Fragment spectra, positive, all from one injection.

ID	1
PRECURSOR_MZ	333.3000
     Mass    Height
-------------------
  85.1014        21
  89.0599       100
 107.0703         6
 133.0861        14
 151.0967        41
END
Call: [M+H]+ of C19H40O4; a weak lead is 2-[2-(2-tridecoxyethoxy)ethoxy]ethanol, CCCCCCCCCCCCCOCCOCCOCCO or something close to it. Likely class: Organooxygen compounds. Elutes at 11.1 min.
Fragment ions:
  85.1014 C6H13+
  107.0703 C4H11O3+
  151.0967 C6H15O4+
Chance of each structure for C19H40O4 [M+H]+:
  2-[2-(2-tridecoxyethoxy)ethoxy]ethanol, CCCCCCCCCCCCCOCCOCCOCCO (62%)
  2-[2-[2-(11-methyldodecoxy)ethoxy]ethoxy]ethanol, CC(C)CCCCCCCCCCOCCOCCOCCO (4%)
  not listed (34%)

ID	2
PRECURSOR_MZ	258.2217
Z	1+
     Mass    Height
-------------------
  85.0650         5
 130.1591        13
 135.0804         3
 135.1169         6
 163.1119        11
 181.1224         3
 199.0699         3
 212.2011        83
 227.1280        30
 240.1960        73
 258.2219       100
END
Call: Low-mass fragments fit 135.1169 C10H15+. Elutes at 8.6 min.

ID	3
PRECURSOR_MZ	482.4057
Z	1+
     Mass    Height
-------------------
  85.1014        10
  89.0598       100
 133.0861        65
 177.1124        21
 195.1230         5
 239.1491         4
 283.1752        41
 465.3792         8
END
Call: Ion C25H56NO7+, likely [M+NH4]+ of C25H52O7; structure open. Likely class: Organooxygen compounds. Elutes at 11.1 min.
Fragment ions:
  85.1014 C6H13+
  195.1230 C8H19O5+
  239.1491 C10H23O6+
  283.1752 C12H27O7+
  465.3792 C25H53O7+ loss of NH3
Chance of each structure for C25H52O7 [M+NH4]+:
  CCCCCCCCCCCCCOCCOCCOCCOCCOCCOCCO (27%)
  CCCCCCCCCCCC(C)OCCOCCOCCOCCOCCOCCO (in silico) (8%)
  not listed (65%)

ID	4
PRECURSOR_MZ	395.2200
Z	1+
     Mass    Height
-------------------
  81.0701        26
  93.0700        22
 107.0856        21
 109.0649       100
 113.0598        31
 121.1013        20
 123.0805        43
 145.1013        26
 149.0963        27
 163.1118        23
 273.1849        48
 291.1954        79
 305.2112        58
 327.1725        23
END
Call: Low-mass fragments fit 163.1118 C11H15O+, 149.0963 C10H13O+, 145.1013 C11H13+, 123.0805 C8H11O+, 121.1013 C9H13+, 113.0598 C6H9O2+, 109.0649 C7H9O+, 107.0856 C8H11+, 93.0700 C7H9+, 81.0701 C6H9+. Elutes at 8.9 min.

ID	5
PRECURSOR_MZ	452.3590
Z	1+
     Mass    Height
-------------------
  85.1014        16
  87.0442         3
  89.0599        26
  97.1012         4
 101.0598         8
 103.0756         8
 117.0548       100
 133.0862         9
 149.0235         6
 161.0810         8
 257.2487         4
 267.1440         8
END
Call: [M+NH4]+ of C23H46O7; a weak lead is CCCCCCCCCCCCOCCOCCOCCOCCOCC(=O)OC or something close to it. Likely class: Carboxylic acids and derivatives. Elutes at 11.1 min.
Fragment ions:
  85.1014 C6H13+
  89.0599 C4H9O2+
  101.0598 C5H9O2+
  103.0756 C5H11O2+
  117.0548 C5H9O3+
  133.0862 C6H13O3+
  161.0810 C7H13O4+
  267.1440 C11H23O7+
Chance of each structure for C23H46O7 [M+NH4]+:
  CCCCCCCCCCCCOCCOCCOCCOCCOCC(=O)OC (60%)
  not listed (40%)

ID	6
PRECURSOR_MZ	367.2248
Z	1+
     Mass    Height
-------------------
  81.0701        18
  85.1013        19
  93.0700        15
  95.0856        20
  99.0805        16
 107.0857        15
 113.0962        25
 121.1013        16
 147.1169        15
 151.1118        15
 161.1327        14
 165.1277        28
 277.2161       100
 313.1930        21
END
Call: Ion formula probably C18H36ClO5+. Elutes at 8.7 min.
Fragment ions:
  81.0701 C6H9+
  85.1013 C6H13+
  93.0700 C7H9+
  95.0856 C7H11+
  99.0805 C6H11O+
  107.0857 C8H11+
  113.0962 C7H13O+
  121.1013 C9H13+
  147.1169 C11H15+
  151.1118 C10H15O+
  161.1327 C12H17+
  165.1277 C11H17O+
  277.2161 C18H29O2+ loss of H7ClO3
  313.1930 C18H30ClO2+ loss of 3 H2O

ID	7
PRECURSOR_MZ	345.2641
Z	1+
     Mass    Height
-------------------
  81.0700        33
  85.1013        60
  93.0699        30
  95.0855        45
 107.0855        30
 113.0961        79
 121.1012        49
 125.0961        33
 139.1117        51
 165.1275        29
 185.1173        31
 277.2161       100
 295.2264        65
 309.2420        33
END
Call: A weak lead: FA 18:1;O3 methyl ester, C19H36O5, [M+H]+. Elutes at 9.6 min.
Fragment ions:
  81.0700 C6H9+
  85.1013 C6H13+
  93.0699 C7H9+
  95.0855 C7H11+
  107.0855 C8H11+
  113.0961 C7H13O+
  121.1012 C9H13+
  125.0961 C8H13O+
  139.1117 C9H15O+
  165.1275 C11H17O+
  185.1173 C10H17O3+
  277.2161 C18H29O2+ loss of CH8O3
  295.2264 C18H31O3+ loss of CH6O2
  309.2420 C19H33O3+ loss of 2 H2O

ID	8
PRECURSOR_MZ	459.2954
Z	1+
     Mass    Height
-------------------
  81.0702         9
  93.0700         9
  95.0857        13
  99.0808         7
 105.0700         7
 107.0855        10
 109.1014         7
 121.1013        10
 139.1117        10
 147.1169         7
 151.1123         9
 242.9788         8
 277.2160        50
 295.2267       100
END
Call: Formula candidates: C24H43O8+ (score 0.85, explains 92%). Top candidate: [M+H]+ of C24H42O8. Assuming C24H43O8+: fragments: 295.2267 C18H31O3+, 277.2160 C18H29O2+, 151.1123 C10H15O+, 147.1169 C11H15+, 139.1117 C9H15O+, 121.1013 C9H13+, 109.1014 C8H13+, 107.0855 C8H11+, 105.0700 C8H9+, 99.0808 C6H11O+, 95.0857 C7H11+, 93.0700 C7H9+, 81.0702 C6H9+. Elutes at 8.9 min.

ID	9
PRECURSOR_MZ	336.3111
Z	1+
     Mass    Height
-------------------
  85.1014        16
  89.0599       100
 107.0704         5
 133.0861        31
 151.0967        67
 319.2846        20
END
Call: [M+NH4]+ of C18H38O4; probably Triethylene Glycol Monododecyl Ether, CCCCCCCCCCCCOCCOCCOCCO or a near isomer. Elutes at 10.9 min.
Fragment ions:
  85.1014 C6H13+
  107.0704 C4H11O3+
  151.0967 C6H15O4+
  319.2846 C18H39O4+ loss of NH3
Chance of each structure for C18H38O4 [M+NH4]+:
  Triethylene Glycol Monododecyl Ether, CCCCCCCCCCCCOCCOCCOCCO (72%)
  2-[2-[2-(10-methylundecoxy)ethoxy]ethoxy]ethanol, CC(C)CCCCCCCCCOCCOCCOCCO (6%)
  2-[2-[2-(3-methylundecoxy)ethoxy]ethoxy]ethanol, CCCCCCCCC(C)CCOCCOCCOCCO (5%)
  2-[2-[2-(9-methylundecoxy)ethoxy]ethoxy]ethanol, CCC(C)CCCCCCCCOCCOCCOCCO (4%)
  2-[2-[2-(5-methylundecoxy)ethoxy]ethoxy]ethanol, CCCCCCC(C)CCCCOCCOCCOCCO (3%)
  not listed (10%)

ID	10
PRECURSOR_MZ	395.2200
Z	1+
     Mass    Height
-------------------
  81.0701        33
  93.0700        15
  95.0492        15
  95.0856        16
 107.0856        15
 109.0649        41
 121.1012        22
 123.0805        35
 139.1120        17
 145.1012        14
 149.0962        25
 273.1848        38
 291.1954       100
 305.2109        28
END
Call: Low-mass fragments fit 149.0962 C10H13O+, 145.1012 C11H13+, 139.1120 C9H15O+, 123.0805 C8H11O+, 121.1012 C9H13+, 109.0649 C7H9O+, 107.0856 C8H11+, 95.0856 C7H11+, 95.0492 C6H7O+, 93.0700 C7H9+, 81.0701 C6H9+. Elutes at 8.4 min.

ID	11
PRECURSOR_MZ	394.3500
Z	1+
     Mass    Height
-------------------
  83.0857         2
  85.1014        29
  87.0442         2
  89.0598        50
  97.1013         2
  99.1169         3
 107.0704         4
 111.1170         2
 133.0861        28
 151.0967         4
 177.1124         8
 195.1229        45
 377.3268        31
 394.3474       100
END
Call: Low-mass fragments fit 151.0967 C6H15O4+, 133.0861 C6H13O3+, 107.0704 C4H11O3+, 99.1169 C7H15+, 89.0598 C4H9O2+, 85.1014 C6H13+. Commonly read as 133.0861 (polyethylene glycol unit), 89.0598 (polyethylene glycol unit), though other structures fit. Elutes at 10.8 min.

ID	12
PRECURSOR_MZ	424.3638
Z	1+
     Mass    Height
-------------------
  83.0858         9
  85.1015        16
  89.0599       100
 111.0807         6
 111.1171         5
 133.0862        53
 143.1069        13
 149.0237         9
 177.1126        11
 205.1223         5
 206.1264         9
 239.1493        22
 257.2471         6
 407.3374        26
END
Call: [M+NH4]+ of C22H46O6; probably Laureth-5, CCCCCCCCCCCCOCCOCCOCCOCCOCCO or a near isomer. Likely class: Organooxygen compounds. Elutes at 10.9 min.
Fragment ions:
  83.0858 C6H11+
  85.1015 C6H13+
  111.0807 C7H11O+
  111.1171 C8H15+
  143.1069 C8H15O2+
  239.1493 C10H23O6+
  407.3374 C22H47O6+ loss of NH3
Chance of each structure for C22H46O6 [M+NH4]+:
  Laureth-5, CCCCCCCCCCCCOCCOCCOCCOCCOCCO (80%)
  not listed (20%)

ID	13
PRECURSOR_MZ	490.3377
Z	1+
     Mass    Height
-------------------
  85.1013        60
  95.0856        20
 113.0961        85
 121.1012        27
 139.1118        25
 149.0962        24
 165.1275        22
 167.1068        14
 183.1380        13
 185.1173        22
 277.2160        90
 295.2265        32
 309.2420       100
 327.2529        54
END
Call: Formula candidates: C25H48NO8+ (score 0.72, explains 88%). Assuming C25H48NO8+: assigned ions: 327.2529 C19H35O4+, 309.2420 C19H33O3+, 295.2265 C18H31O3+, 185.1173 C10H17O3+, 183.1380 C11H19O2+, 167.1068 C10H15O2+, 165.1275 C11H17O+, 149.0962 C10H13O+, 139.1118 C9H15O+, 121.1012 C9H13+, 113.0961 C7H13O+, 95.0856 C7H11+, 85.1013 C6H13+. Elutes at 9.9 min.

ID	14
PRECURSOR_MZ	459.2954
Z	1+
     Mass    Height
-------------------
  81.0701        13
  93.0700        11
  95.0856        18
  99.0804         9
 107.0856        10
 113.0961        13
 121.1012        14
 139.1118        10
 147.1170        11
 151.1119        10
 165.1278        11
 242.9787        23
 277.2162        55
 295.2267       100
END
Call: Ion formula probably C24H43O8+. A better scan would help confirm this. Elutes at 9.3 min.
Fragment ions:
  81.0701 C6H9+
  93.0700 C7H9+
  95.0856 C7H11+
  99.0804 C6H11O+
  107.0856 C8H11+
  113.0961 C7H13O+
  121.1012 C9H13+
  139.1118 C9H15O+
  147.1170 C11H15+
  151.1119 C10H15O+
  165.1278 C11H17O+
  277.2162 C18H29O2+
  295.2267 C18H31O3+

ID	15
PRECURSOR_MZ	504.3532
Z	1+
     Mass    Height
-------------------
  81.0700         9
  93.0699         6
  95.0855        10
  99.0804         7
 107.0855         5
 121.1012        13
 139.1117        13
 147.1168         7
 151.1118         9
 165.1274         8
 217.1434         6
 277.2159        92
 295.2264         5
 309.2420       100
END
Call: Ion C26H50NO8+, likely [M+NH4]+ of C26H46O8; structure open. Elutes at 10.4 min.
Fragment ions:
  81.0700 C6H9+
  93.0699 C7H9+
  95.0855 C7H11+
  99.0804 C6H11O+
  107.0855 C8H11+
  121.1012 C9H13+
  139.1117 C9H15O+
  147.1168 C11H15+
  151.1118 C10H15O+
  165.1274 C11H17O+
  217.1434 C11H21O4+
  277.2159 C18H29O2+
  295.2264 C18H31O3+
  309.2420 C19H33O3+

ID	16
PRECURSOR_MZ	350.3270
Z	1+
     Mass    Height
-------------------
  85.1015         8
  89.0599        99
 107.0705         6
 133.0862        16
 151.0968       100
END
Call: [M+NH4]+ of C19H40O4; a weak lead is 2-[2-(2-tridecoxyethoxy)ethoxy]ethanol, CCCCCCCCCCCCCOCCOCCOCCO or something close to it. Likely class: Organooxygen compounds. Elutes at 11.1 min.
Fragment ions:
  85.1015 C6H13+
  107.0705 C4H11O3+
  151.0968 C6H15O4+
Chance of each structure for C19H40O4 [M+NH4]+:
  2-[2-(2-tridecoxyethoxy)ethoxy]ethanol, CCCCCCCCCCCCCOCCOCCOCCO (50%)
  2-[2-(2-tridecan-2-yloxyethoxy)ethoxy]ethanol, CCCCCCCCCCCC(C)OCCOCCOCCO (9%)
  not listed (41%)

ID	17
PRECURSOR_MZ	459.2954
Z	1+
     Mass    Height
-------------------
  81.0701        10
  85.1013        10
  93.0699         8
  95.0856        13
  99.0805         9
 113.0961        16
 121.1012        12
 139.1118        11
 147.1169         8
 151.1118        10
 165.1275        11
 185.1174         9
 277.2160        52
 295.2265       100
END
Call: Ion formula probably C24H43O8+. A better scan would help confirm this. Elutes at 9.4 min.
Fragment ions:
  81.0701 C6H9+
  85.1013 C6H13+
  93.0699 C7H9+
  95.0856 C7H11+
  99.0805 C6H11O+
  113.0961 C7H13O+
  121.1012 C9H13+
  139.1118 C9H15O+
  147.1169 C11H15+
  151.1118 C10H15O+
  165.1275 C11H17O+
  185.1174 C10H17O3+
  277.2160 C18H29O2+
  295.2265 C18H31O3+

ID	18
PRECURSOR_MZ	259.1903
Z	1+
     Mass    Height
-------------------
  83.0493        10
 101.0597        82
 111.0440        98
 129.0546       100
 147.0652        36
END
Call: [M+H]+ of C14H26O4; probably Mono(2-ethylhexyl) adipate, CCCCC(CC)COC(=O)CCCCC(=O)O or a near isomer. Likely class: Fatty Acyls. Elutes at 10.1 min.
Fragment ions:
  83.0493 C5H7O+
  101.0597 C5H9O2+
  111.0440 C6H7O2+
  129.0546 C6H9O3+
  147.0652 C6H11O4+
Chance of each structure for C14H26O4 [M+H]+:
  Mono(2-ethylhexyl) adipate, CCCCC(CC)COC(=O)CCCCC(=O)O (20%)
  Diisobutyl adipate, CC(C)COC(=O)CCCCC(=O)OCC(C)C (4%)
  not listed (76%)

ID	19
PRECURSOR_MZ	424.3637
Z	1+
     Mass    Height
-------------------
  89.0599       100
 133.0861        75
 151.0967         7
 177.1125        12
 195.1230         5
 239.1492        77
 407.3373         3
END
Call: [M+NH4]+ of C22H46O6; probably Laureth-5, CCCCCCCCCCCCOCCOCCOCCOCCOCCO or a near isomer. Likely class: Organooxygen compounds. Elutes at 10.8 min.
Fragment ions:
  151.0967 C6H15O4+
  195.1230 C8H19O5+
  239.1492 C10H23O6+
Chance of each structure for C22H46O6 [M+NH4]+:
  Laureth-5, CCCCCCCCCCCCOCCOCCOCCOCCOCCO (80%)
  not listed (20%)

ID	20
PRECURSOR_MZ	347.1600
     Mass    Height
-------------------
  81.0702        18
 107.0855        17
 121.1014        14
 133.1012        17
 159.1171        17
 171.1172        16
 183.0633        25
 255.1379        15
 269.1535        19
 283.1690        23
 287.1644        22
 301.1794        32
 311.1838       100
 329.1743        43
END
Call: Reads as metal adduct ion. Elutes at 8.3 min.

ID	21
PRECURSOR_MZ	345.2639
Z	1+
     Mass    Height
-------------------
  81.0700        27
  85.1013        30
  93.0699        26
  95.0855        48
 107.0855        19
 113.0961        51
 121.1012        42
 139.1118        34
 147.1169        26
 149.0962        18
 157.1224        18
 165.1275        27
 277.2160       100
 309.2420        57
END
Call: A weak lead: FA 18:1;O3 methyl ester, C19H36O5, [M+H]+. Elutes at 9.9 min.
Fragment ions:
  81.0700 C6H9+
  85.1013 C6H13+
  93.0699 C7H9+
  95.0855 C7H11+
  107.0855 C8H11+
  113.0961 C7H13O+
  121.1012 C9H13+
  139.1118 C9H15O+
  147.1169 C11H15+
  149.0962 C10H13O+
  157.1224 C9H17O2+
  165.1275 C11H17O+
  277.2160 C18H29O2+ loss of CH8O3
  309.2420 C19H33O3+ loss of 2 H2O

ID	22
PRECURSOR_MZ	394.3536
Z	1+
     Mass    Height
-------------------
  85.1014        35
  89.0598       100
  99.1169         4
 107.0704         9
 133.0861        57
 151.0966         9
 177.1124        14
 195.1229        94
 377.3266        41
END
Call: Mass differences fit NH3 to 377.3266. Low-mass fragments fit 151.0966 C6H15O4+, 133.0861 C6H13O3+, 107.0704 C4H11O3+, 89.0598 C4H9O2+, 85.1014 C6H13+. Commonly read as 133.0861 (polyethylene glycol unit), 89.0598 (polyethylene glycol unit), though other structures fit. Elutes at 10.9 min.

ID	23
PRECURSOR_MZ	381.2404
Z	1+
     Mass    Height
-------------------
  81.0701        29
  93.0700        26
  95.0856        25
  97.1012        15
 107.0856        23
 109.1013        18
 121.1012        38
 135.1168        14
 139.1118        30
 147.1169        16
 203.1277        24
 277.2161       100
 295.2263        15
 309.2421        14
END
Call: Low-mass fragments fit 147.1169 C11H15+, 139.1118 C9H15O+, 135.1168 C10H15+, 121.1012 C9H13+, 109.1013 C8H13+, 107.0856 C8H11+, 97.1012 C7H13+, 95.0856 C7H11+, 93.0700 C7H9+, 81.0701 C6H9+. Formula candidates: C18H38O6P+ (score 0.34, explains 92%); C23H34NaO3+ (score 0.10, explains 95%). Elutes at 9.8 min.

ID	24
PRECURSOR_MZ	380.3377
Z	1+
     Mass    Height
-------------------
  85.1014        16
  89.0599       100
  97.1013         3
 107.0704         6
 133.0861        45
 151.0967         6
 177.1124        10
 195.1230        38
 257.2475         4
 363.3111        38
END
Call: [M+NH4]+ of C20H42O5; probably 3,6,9,12-Tetraoxatetracosan-1-ol, CCCCCCCCCCCCOCCOCCOCCOCCO or a near isomer. Elutes at 10.9 min.
Fragment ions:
  85.1014 C6H13+
  107.0704 C4H11O3+
  151.0967 C6H15O4+
  195.1230 C8H19O5+
  363.3111 C20H43O5+ loss of NH3
Chance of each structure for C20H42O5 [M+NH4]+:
  3,6,9,12-Tetraoxatetracosan-1-ol, CCCCCCCCCCCCOCCOCCOCCOCCO (83%)
  2-[2-[2-[2-(3-methylundecoxy)ethoxy]ethoxy]ethoxy]ethanol, CCCCCCCCC(C)CCOCCOCCOCCOCCO (6%)
  not listed (11%)

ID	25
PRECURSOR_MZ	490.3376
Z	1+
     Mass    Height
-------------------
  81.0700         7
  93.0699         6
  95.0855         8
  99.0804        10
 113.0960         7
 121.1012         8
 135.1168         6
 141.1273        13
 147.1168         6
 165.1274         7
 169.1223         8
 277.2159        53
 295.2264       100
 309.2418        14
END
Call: Formula candidates: C25H48NO8+ (score 0.75, explains 89%). Assuming C25H48NO8+: peaks explained: 309.2418 C19H33O3+, 295.2264 C18H31O3+, 169.1223 C10H17O2+, 165.1274 C11H17O+, 147.1168 C11H15+, 141.1273 C9H17O+, 135.1168 C10H15+, 121.1012 C9H13+, 113.0960 C7H13O+, 99.0804 C6H11O+, 95.0855 C7H11+, 93.0699 C7H9+, 81.0700 C6H9+. Elutes at 10.0 min.

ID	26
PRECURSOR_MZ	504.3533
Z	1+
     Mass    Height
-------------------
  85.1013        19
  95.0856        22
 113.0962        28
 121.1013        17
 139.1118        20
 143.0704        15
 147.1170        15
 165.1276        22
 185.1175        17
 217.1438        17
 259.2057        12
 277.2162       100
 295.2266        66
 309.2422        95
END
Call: Ion C26H50NO8+, likely [M+NH4]+ of C26H46O8; structure open. Elutes at 10.6 min.
Fragment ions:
  85.1013 C6H13+
  95.0856 C7H11+
  113.0962 C7H13O+
  121.1013 C9H13+
  139.1118 C9H15O+
  143.0704 C7H11O3+
  147.1170 C11H15+
  165.1276 C11H17O+
  185.1175 C10H17O3+
  217.1438 C11H21O4+
  259.2057 C18H27O+
  277.2162 C18H29O2+
  295.2266 C18H31O3+
  309.2422 C19H33O3+

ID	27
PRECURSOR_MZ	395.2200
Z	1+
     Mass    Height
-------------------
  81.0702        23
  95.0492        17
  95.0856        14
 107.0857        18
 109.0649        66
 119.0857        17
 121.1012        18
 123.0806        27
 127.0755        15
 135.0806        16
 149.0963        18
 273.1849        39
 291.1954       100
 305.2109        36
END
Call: Low-mass fragments fit 149.0963 C10H13O+, 135.0806 C9H11O+, 127.0755 C7H11O2+, 123.0806 C8H11O+, 121.1012 C9H13+, 119.0857 C9H11+, 109.0649 C7H9O+, 107.0857 C8H11+, 95.0856 C7H11+, 95.0492 C6H7O+, 81.0702 C6H9+. Elutes at 8.6 min.

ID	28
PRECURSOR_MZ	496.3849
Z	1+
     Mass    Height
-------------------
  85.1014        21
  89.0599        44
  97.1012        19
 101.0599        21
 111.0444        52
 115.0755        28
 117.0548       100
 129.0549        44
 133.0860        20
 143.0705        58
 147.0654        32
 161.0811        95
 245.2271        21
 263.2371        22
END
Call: Ion C25H54NO8+, likely [M+NH4]+ of C25H50O8; structure open. A better scan would help confirm this. Elutes at 11.1 min.
Fragment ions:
  85.1014 C6H13+
  89.0599 C4H9O2+
  97.1012 C7H13+
  101.0599 C5H9O2+
  111.0444 C6H7O2+
  115.0755 C6H11O2+
  117.0548 C5H9O3+
  129.0549 C6H9O3+
  133.0860 C6H13O3+
  143.0705 C7H11O3+
  147.0654 C6H11O4+
  161.0811 C7H13O4+
  245.2271 C18H29+
  263.2371 C18H31O+
Chance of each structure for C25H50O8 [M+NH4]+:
  CCCCCCCCCCCCOCCOCCOCCOCCOCCOCC(=O)OC (24%)
  not listed (76%)

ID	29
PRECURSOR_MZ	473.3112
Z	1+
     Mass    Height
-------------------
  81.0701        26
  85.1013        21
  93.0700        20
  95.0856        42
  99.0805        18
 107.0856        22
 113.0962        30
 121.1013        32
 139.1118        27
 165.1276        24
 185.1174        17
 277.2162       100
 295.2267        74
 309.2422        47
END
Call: Formula candidates: C25H45O8+ (score 0.88, explains 100%). Top candidate: [M+H]+ of C25H44O8. Assuming C25H45O8+: assigned ions: 309.2422 C19H33O3+, 295.2267 C18H31O3+, 277.2162 C18H29O2+, 185.1174 C10H17O3+, 165.1276 C11H17O+, 139.1118 C9H15O+, 121.1013 C9H13+, 113.0962 C7H13O+, 107.0856 C8H11+, 99.0805 C6H11O+, 95.0856 C7H11+, 93.0700 C7H9+, 85.1013 C6H13+, 81.0701 C6H9+. Elutes at 10.1 min.

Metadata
Source given for the study: environmental samples
Instrument: Q Exactive
Extract: solid-phase extraction (PPL)
Setting: coral reef, Moorea
Material: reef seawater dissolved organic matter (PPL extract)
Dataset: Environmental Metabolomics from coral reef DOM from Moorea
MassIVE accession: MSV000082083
